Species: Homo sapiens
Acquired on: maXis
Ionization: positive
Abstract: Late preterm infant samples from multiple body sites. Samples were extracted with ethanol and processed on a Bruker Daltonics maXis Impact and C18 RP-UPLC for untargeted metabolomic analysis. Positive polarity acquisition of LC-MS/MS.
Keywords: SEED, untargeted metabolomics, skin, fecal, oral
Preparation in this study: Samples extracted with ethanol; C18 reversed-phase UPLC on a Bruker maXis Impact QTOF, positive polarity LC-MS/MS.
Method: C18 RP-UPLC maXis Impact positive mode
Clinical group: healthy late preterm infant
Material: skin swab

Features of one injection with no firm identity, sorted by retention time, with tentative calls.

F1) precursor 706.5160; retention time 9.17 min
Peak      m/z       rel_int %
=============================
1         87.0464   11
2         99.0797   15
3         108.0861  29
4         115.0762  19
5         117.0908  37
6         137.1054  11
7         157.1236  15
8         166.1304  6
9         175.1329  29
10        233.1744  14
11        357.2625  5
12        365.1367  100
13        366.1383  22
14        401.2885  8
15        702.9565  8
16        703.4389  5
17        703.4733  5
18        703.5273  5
Best ion formula, uncertain: C41H73NO6P+. Another ion of the same compound would help confirm this.

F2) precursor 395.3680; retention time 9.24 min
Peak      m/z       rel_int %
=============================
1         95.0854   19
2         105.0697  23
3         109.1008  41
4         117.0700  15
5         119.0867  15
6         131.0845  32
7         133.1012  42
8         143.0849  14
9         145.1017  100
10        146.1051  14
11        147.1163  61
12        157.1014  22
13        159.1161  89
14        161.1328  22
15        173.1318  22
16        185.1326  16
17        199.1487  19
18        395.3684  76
Best ion formula, uncertain: C29H47+. Likely class: Steroids and steroid derivatives.
Candidates, with the chance of each: 0.19 Ikshusterol, CCC(CCC(C)C1CCC2C3C(O)C=C4CC(O)CCC4(C)C3CCC12C)C(C)C as [M+H-2H2O]+; 0.04 Stigmast-4-ene-3,6-diol, CCC(CCC(C)C1CCC2C3CC(O)C4=CC(O)CCC4(C)C3CCC12C)C(C)C as [M+H-2H2O]+; 0.04 CCC(CCC(C)C1CCC2C3C=CC4=CC=CCC4(C)C3CCC12C)C(C)C as [M+H]+; 0.73 not listed
Fragment ions: 395.3684: C29H47+ precursor; 199.1487: C15H19+; 185.1326: C14H17+; 173.1318: C13H17+; 161.1328: C12H17+; 159.1161: C12H15+; 157.1014: C12H13+; 147.1163: C11H15+; 145.1017: C11H13+; 143.0849: C11H11+; 133.1012: C10H13+; 131.0845: C10H11+; 119.0867: C9H11+; 117.0700: C9H9+; 109.1008: C8H13+; 105.0697: C8H9+; 95.0854: C7H11+

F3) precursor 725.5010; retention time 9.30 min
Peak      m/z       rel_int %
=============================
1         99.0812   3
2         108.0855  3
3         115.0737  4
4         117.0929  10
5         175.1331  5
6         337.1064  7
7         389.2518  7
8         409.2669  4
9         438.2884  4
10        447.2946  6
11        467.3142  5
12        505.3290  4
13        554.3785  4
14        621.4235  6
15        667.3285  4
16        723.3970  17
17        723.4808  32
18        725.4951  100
Low-mass fragments fit 117.0929 C6H13O2+.

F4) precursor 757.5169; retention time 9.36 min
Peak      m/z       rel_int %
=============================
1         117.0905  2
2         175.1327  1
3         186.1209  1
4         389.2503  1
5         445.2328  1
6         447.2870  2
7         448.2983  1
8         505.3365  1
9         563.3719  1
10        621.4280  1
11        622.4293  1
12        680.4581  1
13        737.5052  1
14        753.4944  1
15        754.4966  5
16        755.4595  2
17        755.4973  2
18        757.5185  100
Best ion formula, uncertain: C43H75NaO7P+. Another ion of the same compound would help confirm this.

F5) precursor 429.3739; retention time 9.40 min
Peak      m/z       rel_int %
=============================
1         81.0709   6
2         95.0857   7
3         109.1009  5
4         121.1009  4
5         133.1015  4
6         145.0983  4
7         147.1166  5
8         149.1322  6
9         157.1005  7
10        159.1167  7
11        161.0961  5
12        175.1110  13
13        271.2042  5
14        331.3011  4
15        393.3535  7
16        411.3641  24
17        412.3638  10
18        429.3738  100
[M+H]+ of C29H48O2; a weak lead is CCC(CCC(C)C1CCC2C3C(=O)C=C4CC(O)CCC4(C)C3CCC12C)C(C)C or something close to it. Likely class: Steroids and steroid derivatives.
Candidates for C29H48O2 [M+H]+, with the chance of each: 0.24 CCC(CCC(C)C1CCC2C3C(=O)C=C4CC(O)CCC4(C)C3CCC12C)C(C)C; 0.10 6alpha-hydroxystigmast-4-en-3-one, CCC(CCC(C)C1CCC2C3CC(O)C4=CC(=O)CCC4(C)C3CCC12C)C(C)C; 0.05 CCC(CCC(C)C1CCC2C3C(C=O)=C4CC(O)CCC4(C)C3CCC12C)C(C)C; 0.61 not listed
Fragment ions: 429.3738: C29H49O2+ precursor; 411.3641: C29H47O+ (H2O lost); 393.3535: C29H45+ (2 H2O lost); 331.3011: C23H39O+ (C6H10O lost); 271.2042: C19H27O+; 175.1110: C12H15O+; 161.0961: C11H13O+; 159.1167: C12H15+; 157.1005: C12H13+; 149.1322: C11H17+; 147.1166: C11H15+; 133.1015: C10H13+; 121.1009: C9H13+; 109.1009: C8H13+; 95.0857: C7H11+; 81.0709: C6H9+

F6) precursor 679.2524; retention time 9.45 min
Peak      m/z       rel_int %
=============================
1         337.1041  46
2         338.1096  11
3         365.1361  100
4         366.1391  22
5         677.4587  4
Candidate ion formulas, none certain: C40H39O10+ (score 0.14, explains 83%).

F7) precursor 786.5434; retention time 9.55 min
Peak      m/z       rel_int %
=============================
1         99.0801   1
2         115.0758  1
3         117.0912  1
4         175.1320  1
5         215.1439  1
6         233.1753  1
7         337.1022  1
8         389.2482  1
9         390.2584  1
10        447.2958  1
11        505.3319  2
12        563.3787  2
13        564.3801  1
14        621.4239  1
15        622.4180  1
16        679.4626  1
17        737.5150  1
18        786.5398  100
Probably PC O-36:6, C44H78NO7P, as [M+Na]+. Another ion of the same compound would help confirm this.
Fragment ions: 786.5398: C44H78NNaO7P+ precursor; 233.1753: C12H25O4+; 215.1439: C15H19O+; 175.1320: C9H19O3+; 117.0912: C6H13O2+; 115.0758: C6H11O2+; 99.0801: C6H11O+

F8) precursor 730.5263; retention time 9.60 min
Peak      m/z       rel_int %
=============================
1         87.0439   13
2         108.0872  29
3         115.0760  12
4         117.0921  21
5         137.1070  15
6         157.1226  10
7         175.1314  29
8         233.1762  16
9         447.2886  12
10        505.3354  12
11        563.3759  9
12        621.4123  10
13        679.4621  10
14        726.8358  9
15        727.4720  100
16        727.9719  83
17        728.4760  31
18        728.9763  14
Best ion formula, uncertain: C36H76NO13+. Some main peaks are unassigned, so the spectrum may be mixed.

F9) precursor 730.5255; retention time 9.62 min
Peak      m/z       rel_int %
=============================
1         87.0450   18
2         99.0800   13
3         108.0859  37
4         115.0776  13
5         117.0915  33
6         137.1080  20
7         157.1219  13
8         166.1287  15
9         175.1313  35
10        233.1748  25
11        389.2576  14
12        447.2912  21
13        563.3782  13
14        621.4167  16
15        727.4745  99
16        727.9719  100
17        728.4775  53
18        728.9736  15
Best ion formula, uncertain: C36H76NO13+. Some main peaks are unassigned, so the spectrum may be mixed.

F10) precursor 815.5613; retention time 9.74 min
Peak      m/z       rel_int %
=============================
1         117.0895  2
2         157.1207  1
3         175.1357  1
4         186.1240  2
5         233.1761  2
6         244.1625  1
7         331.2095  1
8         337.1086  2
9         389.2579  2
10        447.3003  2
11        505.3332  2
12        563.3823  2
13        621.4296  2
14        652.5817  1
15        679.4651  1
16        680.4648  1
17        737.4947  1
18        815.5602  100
Best ion formula, uncertain: C46H81NaO8P+. Another ion of the same compound would help confirm this.
Fragment ions: 815.5602: C46H81NaO8P+ precursor; 233.1761: C12H25O4+; 157.1207: C9H17O2+; 117.0895: C6H13O2+

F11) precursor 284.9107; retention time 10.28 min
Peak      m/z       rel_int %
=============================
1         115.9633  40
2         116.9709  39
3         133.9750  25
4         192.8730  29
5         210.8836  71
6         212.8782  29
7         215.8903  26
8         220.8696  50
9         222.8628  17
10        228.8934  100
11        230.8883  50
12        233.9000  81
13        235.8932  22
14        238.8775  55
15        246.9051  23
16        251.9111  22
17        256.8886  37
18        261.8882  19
Likely inorganic or metal-containing ion.

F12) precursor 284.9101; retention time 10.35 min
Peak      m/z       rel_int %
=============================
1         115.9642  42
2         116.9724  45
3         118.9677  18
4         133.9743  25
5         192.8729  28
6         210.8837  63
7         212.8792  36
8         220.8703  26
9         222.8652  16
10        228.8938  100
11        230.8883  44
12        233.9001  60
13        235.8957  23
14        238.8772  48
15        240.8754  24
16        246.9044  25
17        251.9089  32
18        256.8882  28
Likely inorganic or metal-containing ion.

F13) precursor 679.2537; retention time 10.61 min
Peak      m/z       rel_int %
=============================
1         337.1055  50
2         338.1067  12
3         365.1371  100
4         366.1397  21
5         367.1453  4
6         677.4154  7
Candidate ion formulas, none certain: C40H39O10+ (score 0.13, explains 91%).

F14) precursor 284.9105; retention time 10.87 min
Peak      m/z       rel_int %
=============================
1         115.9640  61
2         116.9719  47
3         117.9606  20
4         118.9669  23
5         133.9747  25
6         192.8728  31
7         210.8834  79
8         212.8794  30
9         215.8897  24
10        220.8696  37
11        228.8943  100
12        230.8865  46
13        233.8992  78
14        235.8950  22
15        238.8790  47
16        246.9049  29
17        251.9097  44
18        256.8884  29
Likely inorganic or metal-containing ion.

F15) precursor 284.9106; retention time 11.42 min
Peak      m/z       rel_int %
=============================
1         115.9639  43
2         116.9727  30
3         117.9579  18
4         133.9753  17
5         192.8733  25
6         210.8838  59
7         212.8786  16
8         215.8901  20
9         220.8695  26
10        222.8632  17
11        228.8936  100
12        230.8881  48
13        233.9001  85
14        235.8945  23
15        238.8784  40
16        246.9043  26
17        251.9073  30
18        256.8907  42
Likely inorganic or metal-containing ion.

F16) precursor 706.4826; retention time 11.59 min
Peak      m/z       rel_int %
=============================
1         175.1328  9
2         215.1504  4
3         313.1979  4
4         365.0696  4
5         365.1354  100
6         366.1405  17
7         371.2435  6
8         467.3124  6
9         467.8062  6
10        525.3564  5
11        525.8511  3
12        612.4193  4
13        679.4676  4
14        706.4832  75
Candidate ion formulas, none certain: C40H69NO7P+ (score 0.20, explains 89%).

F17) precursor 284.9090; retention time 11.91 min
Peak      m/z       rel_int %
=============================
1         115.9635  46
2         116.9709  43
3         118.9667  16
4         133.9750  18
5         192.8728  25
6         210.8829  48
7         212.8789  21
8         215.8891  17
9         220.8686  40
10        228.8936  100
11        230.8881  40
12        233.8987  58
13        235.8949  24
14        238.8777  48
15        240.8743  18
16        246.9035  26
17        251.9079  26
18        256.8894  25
Likely inorganic or metal-containing ion.

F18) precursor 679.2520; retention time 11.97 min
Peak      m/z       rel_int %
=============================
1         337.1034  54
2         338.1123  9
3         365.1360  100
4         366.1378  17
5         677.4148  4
Candidate ion formulas, none certain: C40H39O10+ (score 0.11, explains 93%).

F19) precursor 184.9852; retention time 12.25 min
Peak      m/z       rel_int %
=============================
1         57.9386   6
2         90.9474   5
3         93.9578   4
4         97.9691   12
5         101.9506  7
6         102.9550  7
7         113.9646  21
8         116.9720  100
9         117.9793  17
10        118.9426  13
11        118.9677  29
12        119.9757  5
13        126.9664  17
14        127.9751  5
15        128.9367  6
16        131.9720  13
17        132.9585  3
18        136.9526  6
Likely inorganic or metal-containing ion.

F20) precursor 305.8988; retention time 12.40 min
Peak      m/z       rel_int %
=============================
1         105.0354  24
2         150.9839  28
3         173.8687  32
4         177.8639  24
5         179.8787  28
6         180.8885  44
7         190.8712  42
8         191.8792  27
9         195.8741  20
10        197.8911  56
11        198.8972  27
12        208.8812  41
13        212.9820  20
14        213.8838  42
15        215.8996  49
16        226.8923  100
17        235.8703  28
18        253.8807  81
Likely inorganic or metal-containing ion.

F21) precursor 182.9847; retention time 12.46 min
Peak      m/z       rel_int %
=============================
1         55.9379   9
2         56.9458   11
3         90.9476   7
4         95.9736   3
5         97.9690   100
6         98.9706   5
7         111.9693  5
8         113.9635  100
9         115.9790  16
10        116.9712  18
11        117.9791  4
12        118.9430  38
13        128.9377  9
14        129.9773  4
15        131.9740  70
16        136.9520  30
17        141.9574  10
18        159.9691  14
Likely inorganic or metal-containing ion.

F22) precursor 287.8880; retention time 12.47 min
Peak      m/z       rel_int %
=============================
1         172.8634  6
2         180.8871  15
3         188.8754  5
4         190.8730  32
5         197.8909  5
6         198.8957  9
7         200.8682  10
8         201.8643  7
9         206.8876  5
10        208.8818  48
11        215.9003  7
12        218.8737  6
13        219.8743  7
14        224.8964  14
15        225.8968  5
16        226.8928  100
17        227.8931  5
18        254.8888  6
Likely inorganic or metal-containing ion.
